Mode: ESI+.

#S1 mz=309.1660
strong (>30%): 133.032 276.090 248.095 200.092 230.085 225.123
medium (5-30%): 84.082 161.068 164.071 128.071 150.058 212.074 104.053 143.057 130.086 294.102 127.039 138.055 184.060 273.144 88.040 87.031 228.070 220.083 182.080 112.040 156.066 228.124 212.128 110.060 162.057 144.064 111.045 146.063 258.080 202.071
Ion formula probably C12H25N2O7+. Some main peaks are unassigned, so the spectrum may be mixed. It comes off at 0.3 min.

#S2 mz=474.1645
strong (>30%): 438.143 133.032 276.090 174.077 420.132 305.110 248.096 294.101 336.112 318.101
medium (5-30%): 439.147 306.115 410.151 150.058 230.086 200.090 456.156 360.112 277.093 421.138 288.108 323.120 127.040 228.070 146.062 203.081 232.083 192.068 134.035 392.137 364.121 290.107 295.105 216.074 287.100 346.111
Ion C17H32NO12S+, likely [M+H]+ of C17H31NO12S; structure open. This scan alone may not settle the call. (p = 0.77). It comes off at 0.4 min.
Chance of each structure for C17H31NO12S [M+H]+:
15% CSCCC(NC1OC(CO)C(OC2OC(CO)C(O)C(O)C2O)C(O)C1O)C(=O)O
3% CSCCC(NCC1(O)OC(CO)C(OC2OC(CO)C(O)C(O)C2O)C1O)C(=O)O
82% other
Assigned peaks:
m/z 456.156 C17H30NO11S+ (loss of H2O)
m/z 438.143 C17H28NO10S+ (loss of 2 H2O)
m/z 420.132 C17H26NO9S+ (loss of 3 H2O)
m/z 410.151 C16H28NO9S+ (loss of CH2O2 + H2O)
m/z 392.137 C16H26NO8S+ (loss of CH6O4)
m/z 360.112 C15H22NO7S+
m/z 336.112 C13H22NO7S+
m/z 305.110 C9H21O11+
m/z 294.101 C11H20NO6S+
m/z 290.107 C12H20NO5S+
m/z 288.108 C12H18NO7+
m/z 276.090 C11H18NO5S+
m/z 248.096 C10H18NO4S+
m/z 232.083 C9H14NO6+
m/z 230.086 C10H16NO3S+
m/z 228.070 C10H14NO3S+
m/z 174.077 C7H12NO4+
m/z 150.058 C5H12NO2S+
m/z 133.032 C5H9O2S+
m/z 127.040 C6H7O3+

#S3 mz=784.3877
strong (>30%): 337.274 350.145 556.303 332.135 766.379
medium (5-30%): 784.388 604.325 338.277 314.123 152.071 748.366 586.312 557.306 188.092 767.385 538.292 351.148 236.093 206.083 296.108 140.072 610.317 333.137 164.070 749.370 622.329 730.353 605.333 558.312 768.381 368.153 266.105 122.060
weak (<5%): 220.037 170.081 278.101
Neutral losses: H2O to 766.379, 2 H2O to 748.366, C6H12O6 to 604.325. Small ions: 140.072 C7H10NO2+. It comes off at 6.6 min.

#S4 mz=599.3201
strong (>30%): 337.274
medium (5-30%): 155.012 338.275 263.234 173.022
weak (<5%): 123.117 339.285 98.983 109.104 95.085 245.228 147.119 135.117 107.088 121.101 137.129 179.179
Ion formula probably C27H52O12P+. Another ion of the same compound would help confirm this. (p = 0.80). It comes off at 6.7 min.
Assigned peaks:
m/z 337.274 C21H37O3+
m/z 173.022 C3H10O6P+
m/z 155.012 C3H8O5P+
m/z 123.117 C9H15+

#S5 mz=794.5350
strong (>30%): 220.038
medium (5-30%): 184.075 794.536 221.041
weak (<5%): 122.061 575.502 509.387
Tentatively the lipid PC 34:3;O (C42H78NO9P, [M+Na]+). Another ion of the same compound would help confirm this. (p = 0.58). It comes off at 9.7 min.

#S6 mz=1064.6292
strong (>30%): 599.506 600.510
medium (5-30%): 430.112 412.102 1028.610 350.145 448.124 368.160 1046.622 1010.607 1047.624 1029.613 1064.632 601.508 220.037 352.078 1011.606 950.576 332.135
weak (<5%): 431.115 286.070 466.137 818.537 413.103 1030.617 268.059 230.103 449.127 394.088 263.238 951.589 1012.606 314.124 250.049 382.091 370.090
Neutral losses: H2O to 1046.622, 2 H2O to 1028.610. It comes off at 9.9 min.

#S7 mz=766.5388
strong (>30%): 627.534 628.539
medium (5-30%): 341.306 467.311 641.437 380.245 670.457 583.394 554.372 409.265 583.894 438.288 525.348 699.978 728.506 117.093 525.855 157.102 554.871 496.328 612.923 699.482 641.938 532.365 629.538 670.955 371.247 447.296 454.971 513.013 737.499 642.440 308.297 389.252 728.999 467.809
Ion formula probably C43H77NO8P+. Class: Glycerophospholipids. (p = 0.80). It comes off at 11.1 min.
Assigned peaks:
m/z 670.457 C37H67O8P+•
m/z 627.534 C41H71O4+
m/z 380.245 C21H34NO5+
m/z 341.306 C21H41O3+
m/z 308.297 C20H38NO+
m/z 157.102 C12H13+

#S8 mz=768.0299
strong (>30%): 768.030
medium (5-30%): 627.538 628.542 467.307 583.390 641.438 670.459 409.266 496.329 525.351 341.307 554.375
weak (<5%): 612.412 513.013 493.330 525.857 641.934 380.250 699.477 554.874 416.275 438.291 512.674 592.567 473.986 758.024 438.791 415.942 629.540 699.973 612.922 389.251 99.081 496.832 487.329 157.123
Small ions: 157.123 C9H17O2+, 99.081 C6H11O+. It comes off at 11.3 min.

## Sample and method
Source given for the study: food metagenome
Instrument: maXis
Extract: ethanol-water
Method: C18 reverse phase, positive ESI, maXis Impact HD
Material: food
Dataset: GFOP - Food - Plate1-26;28
Keywords: Food, Global FoodOmics, GFOP, Beverage
Repository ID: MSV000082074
